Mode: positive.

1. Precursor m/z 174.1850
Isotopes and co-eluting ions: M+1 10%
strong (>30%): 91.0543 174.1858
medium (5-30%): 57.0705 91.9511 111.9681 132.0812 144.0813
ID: Composition C10H24NO+; not identified further. RT = 5.1 min CE 53.

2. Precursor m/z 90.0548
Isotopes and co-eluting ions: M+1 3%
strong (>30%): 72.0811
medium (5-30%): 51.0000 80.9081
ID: Composition C3H8NO2+; not identified further. Much of the strong signal is not assigned to this ion. RT = 5.1 min CE 53.

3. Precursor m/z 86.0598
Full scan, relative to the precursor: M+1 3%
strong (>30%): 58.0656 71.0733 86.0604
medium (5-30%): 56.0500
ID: Neutral losses: CO to 58.0656, CH2O to 56.0500. C4H8NO+; most likely C4H7NO as [M+H]+. No structure assigned. RT = 5.1 min CE 53.
Chance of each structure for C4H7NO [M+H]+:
  0.13 2-Pyrrolidinone, OC1=NCCC1
  0.04 1-(aziridin-1-yl)ethanone, CC(=O)N1CC1
  0.83 something else

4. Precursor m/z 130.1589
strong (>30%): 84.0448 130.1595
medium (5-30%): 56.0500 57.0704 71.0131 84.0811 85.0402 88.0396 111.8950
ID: Best ion formula, uncertain: C8H20N+. Much of the strong signal is not assigned to this ion. The spectrum may be mixed. RT = 5.1 min CE 53.

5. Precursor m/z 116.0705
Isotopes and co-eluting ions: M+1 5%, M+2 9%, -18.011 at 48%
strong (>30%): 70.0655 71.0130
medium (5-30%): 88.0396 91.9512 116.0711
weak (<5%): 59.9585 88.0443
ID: Neutral losses: C2H4 to 88.0396, C2H7N to 71.0130, CH2O2 to 70.0655. C5H10NO2+; most likely C5H9NO2 as [M+H]+. No structure assigned. RT = 5.2 min CE 53.
Chance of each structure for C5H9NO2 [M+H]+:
  0.41 Proline, O=C(O)C1CCCN1
  0.59 something else

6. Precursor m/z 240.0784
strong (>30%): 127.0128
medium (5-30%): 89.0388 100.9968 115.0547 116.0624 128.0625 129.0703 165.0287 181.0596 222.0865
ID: Not annotated. The spectrum may be mixed. RT = 5.2 min CE 53.

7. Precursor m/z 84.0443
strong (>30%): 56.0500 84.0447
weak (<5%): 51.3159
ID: Neutral losses: CO to 56.0500. Composition C4H6NO+; not identified further. This scan alone may not settle the call. The spectrum may be mixed. RT = 5.2 min CE 53.

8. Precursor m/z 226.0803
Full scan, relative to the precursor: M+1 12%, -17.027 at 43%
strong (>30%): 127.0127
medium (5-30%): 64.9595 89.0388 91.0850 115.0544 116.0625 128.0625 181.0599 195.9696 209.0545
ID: Neutral losses: NH3 to 209.0545, CH3NO to 181.0599. Composition C12H15ClNO+; not identified further. What was isolated is the M+2 isotope of that ion. RT = 5.3 min CE 53.

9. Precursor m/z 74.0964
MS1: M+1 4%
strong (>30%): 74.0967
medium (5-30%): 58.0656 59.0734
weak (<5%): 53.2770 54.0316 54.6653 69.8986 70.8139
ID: Composition C4H12N+; not identified further. RT = 5.3 min CE 53.
Chance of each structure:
  0.30 Tetramethylammonium, C[N+](C)(C)C as [M]+
  0.09 N,N-Dimethylethylamine, CCN(C)C as [M+H]+
  0.61 something else

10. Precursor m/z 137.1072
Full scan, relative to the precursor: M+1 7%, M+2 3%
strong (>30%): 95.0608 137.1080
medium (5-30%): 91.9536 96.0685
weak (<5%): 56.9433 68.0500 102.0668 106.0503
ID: Neutral losses: C3H6 to 95.0608. C8H13N2+; most likely C8H12N2 as [M+H]+. No structure assigned. RT = 5.3 min CE 53.

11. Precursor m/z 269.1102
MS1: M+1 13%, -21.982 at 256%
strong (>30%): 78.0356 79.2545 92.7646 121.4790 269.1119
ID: Composition C10H18N2NaO5+; not identified further. This ion alone may not settle the call. Much of the strong signal is not assigned to this ion. RT = 5.3 min CE 53.

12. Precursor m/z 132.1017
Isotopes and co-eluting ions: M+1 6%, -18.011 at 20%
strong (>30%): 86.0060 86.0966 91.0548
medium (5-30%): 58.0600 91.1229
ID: Neutral losses: CH2O2 to 86.0966. C6H14NO2+; most likely C6H13NO2 as [M+H]+. No structure assigned. Much of the strong signal is not assigned to this ion. RT = 5.3 min CE 53.

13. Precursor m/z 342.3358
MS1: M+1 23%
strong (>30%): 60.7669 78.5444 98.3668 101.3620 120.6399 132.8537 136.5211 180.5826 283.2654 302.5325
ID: Composition C21H44NO2+; not identified further. This scan alone may not settle the call. Much of the strong signal is not assigned to this ion. RT = 5.3 min CE 53.

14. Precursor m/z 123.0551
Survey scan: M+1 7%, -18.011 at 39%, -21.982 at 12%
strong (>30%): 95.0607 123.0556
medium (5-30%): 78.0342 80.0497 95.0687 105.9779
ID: Neutral losses: CO to 95.0607, HNCO to 80.0497, CH3NO to 78.0342. C6H7N2O+; most likely C6H6N2O as [M+H]+. No structure assigned. RT = 5.3 min CE 53.
Chance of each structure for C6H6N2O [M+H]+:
  0.27 Isonicotinamide, NC(=O)c1ccncc1
  0.73 something else

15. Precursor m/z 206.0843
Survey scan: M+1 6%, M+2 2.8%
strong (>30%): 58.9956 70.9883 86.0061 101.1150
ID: Best ion formula, uncertain: C8H16NO3S+. RT = 5.3 min CE 53.
Chance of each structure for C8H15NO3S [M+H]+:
  0.38 N-Acetyl-S-propyl-cysteine, CCCSCC(NC(C)=O)C(=O)O
  0.62 something else

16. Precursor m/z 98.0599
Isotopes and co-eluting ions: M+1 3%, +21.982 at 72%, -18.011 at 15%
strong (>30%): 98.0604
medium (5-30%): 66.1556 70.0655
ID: Neutral losses: CO to 70.0655. Composition C5H8NO+; not identified further. This scan alone may not settle the call. RT = 5.3 min CE 53.
Chance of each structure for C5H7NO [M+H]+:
  0.42 2,4-Dimethyloxazole, Cc1coc(C)n1
  0.58 something else

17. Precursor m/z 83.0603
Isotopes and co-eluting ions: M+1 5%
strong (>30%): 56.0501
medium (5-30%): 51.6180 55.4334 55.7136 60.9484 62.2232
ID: Neutral losses: HCN to 56.0501. Composition C4H7N2+; not identified further. This scan alone may not settle the call. RT = 5.4 min CE 53.
Chance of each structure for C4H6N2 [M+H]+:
  0.19 Fomepizole, Cc1cn[nH]c1
  0.05 1-Methylimidazole, Cn1ccnc1
  0.76 something else

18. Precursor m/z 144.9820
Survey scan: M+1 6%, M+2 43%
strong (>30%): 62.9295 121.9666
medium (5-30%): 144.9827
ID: Likely inorganic or metal-containing ion. RT = 5.4 min CE 53.

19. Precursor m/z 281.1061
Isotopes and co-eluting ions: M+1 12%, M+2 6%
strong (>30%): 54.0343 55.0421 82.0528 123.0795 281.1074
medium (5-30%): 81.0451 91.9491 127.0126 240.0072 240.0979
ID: C12H17N4O2S+; most likely C12H16N4O2S as [M+H]+. No structure assigned. RT = 5.4 min CE 53.
Chance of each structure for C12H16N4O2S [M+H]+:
  0.50 Cc1ncc(Cn2c(C)c(CCO)sc2=O)c(N)n1
  0.50 something else

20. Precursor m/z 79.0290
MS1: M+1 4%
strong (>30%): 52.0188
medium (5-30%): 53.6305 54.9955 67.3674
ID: Neutral losses: HCN to 52.0188. C4H3N2+; most likely C4H2N2 as [M+H]+. No structure assigned. This scan alone may not settle the call. RT = 5.4 min CE 53.

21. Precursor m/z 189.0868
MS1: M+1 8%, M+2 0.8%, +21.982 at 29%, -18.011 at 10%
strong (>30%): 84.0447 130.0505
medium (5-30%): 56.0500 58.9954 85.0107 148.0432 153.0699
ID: [M+H]+ of C7H12N2O4; a weak lead is Aceglutamide, CC(=O)NC(CCC(N)=O)C(=O)O or something close to it. Likely class: Carboxylic acids and derivatives. RT = 5.4 min CE 53.
Chance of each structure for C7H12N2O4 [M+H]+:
  0.48 Aceglutamide, CC(=O)NC(CCC(N)=O)C(=O)O
  0.52 something else

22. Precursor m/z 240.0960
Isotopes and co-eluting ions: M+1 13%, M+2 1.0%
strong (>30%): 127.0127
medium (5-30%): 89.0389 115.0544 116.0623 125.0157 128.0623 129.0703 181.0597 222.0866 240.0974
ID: Composition C13H17ClNO+; not identified further. What was isolated is the M+2 isotope of that ion. RT = 5.4 min CE 53.

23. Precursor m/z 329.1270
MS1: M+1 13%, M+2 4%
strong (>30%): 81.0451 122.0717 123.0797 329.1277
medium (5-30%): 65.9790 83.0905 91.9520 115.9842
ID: Best ion formula, uncertain: C13H21N4O4S+. RT = 5.4 min CE 53.
Chance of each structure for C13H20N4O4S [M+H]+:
  0.11 CC(C)S(=O)(=O)N1Cc2cncn2C(C(=O)N2CCCO2)C1
  0.04 CCCS(=O)(=O)N1Cc2cncn2C(C(=O)N2CCCO2)C1
  0.85 something else

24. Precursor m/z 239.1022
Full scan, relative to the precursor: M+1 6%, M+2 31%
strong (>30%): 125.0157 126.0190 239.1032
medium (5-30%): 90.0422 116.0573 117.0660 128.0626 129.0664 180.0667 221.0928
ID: Neutral losses: H2O to 221.0928. Composition C13H17ClNO+; not identified further. What was isolated is the M+1 isotope of that ion. RT = 5.5 min CE 53.

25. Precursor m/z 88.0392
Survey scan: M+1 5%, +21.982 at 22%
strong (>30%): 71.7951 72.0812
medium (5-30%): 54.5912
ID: Best ion formula, uncertain: C3H6NO2+. This scan alone may not settle the call. Much of the strong signal is not assigned to this ion. RT = 5.5 min CE 53.

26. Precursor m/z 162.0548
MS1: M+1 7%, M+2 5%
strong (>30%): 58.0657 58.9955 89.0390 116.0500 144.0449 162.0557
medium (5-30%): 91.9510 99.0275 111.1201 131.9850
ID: Neutral losses: H2O to 144.0449, CH2O2 to 116.0500. C9H8NO2+; most likely C9H7NO2 as [M+H]+. No structure assigned. RT = 5.5 min CE 53.

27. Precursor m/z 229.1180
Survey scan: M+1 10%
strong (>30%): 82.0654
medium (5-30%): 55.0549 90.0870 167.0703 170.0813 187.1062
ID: Best ion formula, uncertain: C10H17N2O4+. RT = 5.5 min CE 53.

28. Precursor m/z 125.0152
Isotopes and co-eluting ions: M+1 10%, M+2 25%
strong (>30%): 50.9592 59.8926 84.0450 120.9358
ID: Composition C7H6Cl+; not identified further. May be an in-source fragment. Much of the strong signal is not assigned to this ion. RT = 5.5 min CE 53.

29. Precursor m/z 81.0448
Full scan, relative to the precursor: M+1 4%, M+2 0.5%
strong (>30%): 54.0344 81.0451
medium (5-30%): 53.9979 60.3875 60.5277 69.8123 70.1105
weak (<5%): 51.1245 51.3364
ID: Neutral losses: HCN to 54.0344. C4H5N2+; most likely C4H4N2 as [M+H]+. No structure assigned. RT = 5.5 min CE 53.
Chance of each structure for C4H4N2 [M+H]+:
  0.29 Pyrimidine, c1cncnc1
  0.07 Pyridazine, c1ccnnc1
  0.07 Pyrazine, c1cnccn1
  0.57 something else

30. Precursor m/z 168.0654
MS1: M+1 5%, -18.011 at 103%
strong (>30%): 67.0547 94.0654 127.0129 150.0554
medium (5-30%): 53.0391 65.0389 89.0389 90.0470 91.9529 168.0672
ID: Neutral losses: H2O to 150.0554, C2H2O3 to 94.0654. Likely Pyridoxal, Cc1ncc(CO)c(C=O)c1O (C8H9NO3, [M+H]+). RT = 5.5 min CE 53.
Chance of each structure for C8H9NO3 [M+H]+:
  0.74 Pyridoxal, Cc1ncc(CO)c(C=O)c1O
  0.26 something else

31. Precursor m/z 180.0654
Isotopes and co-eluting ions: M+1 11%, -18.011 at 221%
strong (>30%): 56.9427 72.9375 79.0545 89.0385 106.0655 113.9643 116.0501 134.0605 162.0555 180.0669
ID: Neutral losses: H2O to 162.0555, CH2O2 to 134.0605, CH2O2 + H2O to 116.0501, C2H2O3 to 106.0655. C9H10NO3+; most likely C9H9NO3 as [M+H]+. No structure assigned. RT = 5.5 min CE 53.

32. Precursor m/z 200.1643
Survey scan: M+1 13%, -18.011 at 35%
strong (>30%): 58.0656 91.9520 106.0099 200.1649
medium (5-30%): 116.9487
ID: Best ion formula, uncertain: C11H22NO2+. This scan alone may not settle the call. RT = 5.5 min CE 53.

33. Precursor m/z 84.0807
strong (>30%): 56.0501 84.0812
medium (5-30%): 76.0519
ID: Neutral losses: C2H4 to 56.0501. C5H10N+; most likely C5H9N as [M+H]+. No structure assigned. This scan alone may not settle the call. The spectrum may be mixed. RT = 5.5 min CE 53.
Chance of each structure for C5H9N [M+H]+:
  0.29 Pentanenitrile, CCCCC#N
  0.06 2-Methylbutyronitrile, CCC(C)C#N
  0.04 1-methyl-1-azaspiro[2.2]pentane, CN1CC12CC2
  0.61 something else

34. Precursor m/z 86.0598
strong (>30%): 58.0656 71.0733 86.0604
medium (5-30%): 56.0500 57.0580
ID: Neutral losses: CO to 58.0656. C4H8NO+; most likely C4H7NO as [M+H]+. No structure assigned. The spectrum may be mixed. RT = 5.6 min CE 53.
Chance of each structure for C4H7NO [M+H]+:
  0.13 2-Pyrrolidinone, OC1=NCCC1
  0.04 1-(aziridin-1-yl)ethanone, CC(=O)N1CC1
  0.83 something else

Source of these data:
Sample origin: Rattus norvegicus
MS platform: Thermo Q Exactive Orbitrap
Treatment: vehicle (saline)
Time: 3 weeks treatment
Health: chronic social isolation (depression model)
Material: serum
Run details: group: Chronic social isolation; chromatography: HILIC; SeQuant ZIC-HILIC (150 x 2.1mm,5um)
Dataset: Potential serum metabolite markers and predictive features of depressive-like behavior and effective fluoxetine treatment in chronically socially isolated rats
Repository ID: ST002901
